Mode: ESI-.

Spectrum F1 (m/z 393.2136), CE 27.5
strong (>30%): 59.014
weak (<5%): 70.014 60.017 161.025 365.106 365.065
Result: Small ions: 59.014 C2H3O2-. Candidate ion formulas, none certain: C18H33O9- 0.82.

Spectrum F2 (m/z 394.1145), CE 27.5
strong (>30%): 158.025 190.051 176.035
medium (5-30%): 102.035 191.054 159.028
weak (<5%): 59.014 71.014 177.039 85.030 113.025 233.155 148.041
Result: Small ions: 102.035 C7H4N-. Candidate ion formulas, none certain: C19H24NO4S2- 0.10.

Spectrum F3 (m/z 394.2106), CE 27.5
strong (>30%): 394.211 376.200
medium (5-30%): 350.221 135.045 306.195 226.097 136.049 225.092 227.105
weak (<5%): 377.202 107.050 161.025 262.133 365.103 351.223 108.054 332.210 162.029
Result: Losses from the precursor: H2O to 376.200, CO2 to 350.221. Small ions: 107.050 C7H7O-.

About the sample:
Source given for the study: Amorpha fruticosa
Mass spectrometer: Q Exactive
Title: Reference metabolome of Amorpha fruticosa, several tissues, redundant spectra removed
